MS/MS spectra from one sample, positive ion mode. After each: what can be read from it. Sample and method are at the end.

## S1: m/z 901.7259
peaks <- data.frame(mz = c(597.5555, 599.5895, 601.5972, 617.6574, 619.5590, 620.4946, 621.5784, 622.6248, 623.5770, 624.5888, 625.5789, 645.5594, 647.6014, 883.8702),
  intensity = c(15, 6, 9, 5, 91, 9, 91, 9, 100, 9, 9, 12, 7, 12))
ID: Likely formula C57H98O6 ([M+Na]+, ion C57H98NaO6+). This scan alone may not settle the call. Observed at 27.0 min.
Peaks:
647.6014 C42H79O4+
621.5784 C38H78NaO4+

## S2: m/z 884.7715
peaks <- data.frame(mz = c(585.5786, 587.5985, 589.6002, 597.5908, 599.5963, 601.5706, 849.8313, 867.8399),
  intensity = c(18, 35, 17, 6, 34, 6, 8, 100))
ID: Tentative composition C56H102NO6+. This scan alone may not settle the call. Observed at 27.1 min.

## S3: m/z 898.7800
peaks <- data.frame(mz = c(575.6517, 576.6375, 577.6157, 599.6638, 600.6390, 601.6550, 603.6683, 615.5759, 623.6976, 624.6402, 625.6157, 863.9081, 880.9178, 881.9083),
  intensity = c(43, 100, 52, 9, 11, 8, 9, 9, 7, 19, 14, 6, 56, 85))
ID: Tentative composition C57H102NO6+. The selected precursor is its M+2 isotope peak. Observed at 27.2 min.

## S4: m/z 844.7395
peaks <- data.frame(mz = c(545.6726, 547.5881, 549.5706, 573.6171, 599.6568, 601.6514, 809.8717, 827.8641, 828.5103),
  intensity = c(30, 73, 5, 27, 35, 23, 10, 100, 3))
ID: Ion formula C53H98NO6+; adduct and structure open. This scan alone may not settle the call. Observed at 26.7 min.

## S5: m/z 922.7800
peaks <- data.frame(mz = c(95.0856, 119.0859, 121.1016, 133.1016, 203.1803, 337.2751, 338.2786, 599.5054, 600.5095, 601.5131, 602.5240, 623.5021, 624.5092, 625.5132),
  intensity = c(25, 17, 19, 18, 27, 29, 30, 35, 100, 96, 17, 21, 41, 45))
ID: Tentative composition C59H102NO6+. The selected precursor is its M+2 isotope peak. Observed at 26.7 min.

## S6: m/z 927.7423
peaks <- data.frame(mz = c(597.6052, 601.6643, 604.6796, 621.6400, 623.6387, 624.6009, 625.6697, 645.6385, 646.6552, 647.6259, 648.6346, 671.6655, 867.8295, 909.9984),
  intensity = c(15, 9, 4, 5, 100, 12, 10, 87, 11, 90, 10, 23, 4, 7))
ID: Tentative composition C59H100NaO6+. This scan alone may not settle the call. Observed at 27.2 min.

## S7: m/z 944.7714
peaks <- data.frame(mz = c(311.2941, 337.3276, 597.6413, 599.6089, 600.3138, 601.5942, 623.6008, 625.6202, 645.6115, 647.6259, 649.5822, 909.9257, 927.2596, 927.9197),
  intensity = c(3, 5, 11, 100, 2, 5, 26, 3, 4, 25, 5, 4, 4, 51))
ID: Ion formula C61H102NO6+; adduct and structure open. This scan alone may not settle the call. Observed at 26.5 min.

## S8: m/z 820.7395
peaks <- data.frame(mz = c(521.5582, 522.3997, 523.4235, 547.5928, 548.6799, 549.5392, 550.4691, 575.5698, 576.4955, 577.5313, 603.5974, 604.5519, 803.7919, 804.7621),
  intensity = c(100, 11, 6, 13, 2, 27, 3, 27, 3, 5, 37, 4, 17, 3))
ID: Tentative composition C51H98NO6+. This scan alone may not settle the call. Observed at 27.1 min.

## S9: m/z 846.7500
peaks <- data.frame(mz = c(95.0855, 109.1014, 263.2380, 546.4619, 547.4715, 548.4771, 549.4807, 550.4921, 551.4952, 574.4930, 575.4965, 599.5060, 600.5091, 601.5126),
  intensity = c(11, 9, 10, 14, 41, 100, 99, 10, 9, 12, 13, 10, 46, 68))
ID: Tentative composition C53H98NO6+. The selected precursor is its M+2 isotope peak. Observed at 26.8 min.

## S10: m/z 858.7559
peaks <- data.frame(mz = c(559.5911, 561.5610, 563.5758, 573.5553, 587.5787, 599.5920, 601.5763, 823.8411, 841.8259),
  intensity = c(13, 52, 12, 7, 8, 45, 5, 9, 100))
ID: Tentative composition C54H100NO6+. This scan alone may not settle the call. Observed at 27.0 min.

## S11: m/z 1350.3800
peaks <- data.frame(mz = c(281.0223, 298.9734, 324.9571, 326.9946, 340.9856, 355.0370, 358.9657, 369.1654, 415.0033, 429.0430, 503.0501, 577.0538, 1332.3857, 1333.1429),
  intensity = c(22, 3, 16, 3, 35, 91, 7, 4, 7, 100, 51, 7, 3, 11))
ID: Likely siloxane background ion. This scan alone may not settle the call. Observed at 26.5 min.

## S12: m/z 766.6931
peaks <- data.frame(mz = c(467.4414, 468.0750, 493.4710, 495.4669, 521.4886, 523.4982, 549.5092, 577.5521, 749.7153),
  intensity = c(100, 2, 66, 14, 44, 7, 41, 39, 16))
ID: Ion formula C47H92NO6+; adduct and structure open. This scan alone may not settle the call. Observed at 26.6 min.

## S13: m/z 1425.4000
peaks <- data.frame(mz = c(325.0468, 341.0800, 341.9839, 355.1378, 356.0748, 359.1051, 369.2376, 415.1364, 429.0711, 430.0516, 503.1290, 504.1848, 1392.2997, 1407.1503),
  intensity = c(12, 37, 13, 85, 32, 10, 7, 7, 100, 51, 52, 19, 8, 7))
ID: Likely siloxane background ion. This scan alone may not settle the call. Observed at 26.7 min.

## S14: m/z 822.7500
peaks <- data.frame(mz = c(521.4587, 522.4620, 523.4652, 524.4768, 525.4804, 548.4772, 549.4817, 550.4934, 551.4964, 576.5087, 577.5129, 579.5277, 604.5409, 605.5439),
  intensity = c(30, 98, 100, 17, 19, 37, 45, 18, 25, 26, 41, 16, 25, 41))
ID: Tentative composition C51H98NO6+. The selected precursor is its M+2 isotope peak. Observed at 27.2 min.

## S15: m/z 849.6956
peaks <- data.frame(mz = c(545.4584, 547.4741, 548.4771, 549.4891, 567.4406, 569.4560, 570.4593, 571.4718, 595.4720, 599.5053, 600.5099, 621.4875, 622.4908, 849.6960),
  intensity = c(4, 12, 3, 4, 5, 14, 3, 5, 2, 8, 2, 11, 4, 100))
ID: Tentative composition C53H94NaO6+. Observed at 26.8 min.
Peaks:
849.6960 C53H94NaO6+ (precursor)
621.4875 C39H66NaO4+
599.5053 C39H67O4+
549.4891 C35H65O4+
547.4741 C35H63O4+
545.4584 C35H61O4+

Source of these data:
Source: Homo sapiens
Acquired on: LTQ Velos ETD
Run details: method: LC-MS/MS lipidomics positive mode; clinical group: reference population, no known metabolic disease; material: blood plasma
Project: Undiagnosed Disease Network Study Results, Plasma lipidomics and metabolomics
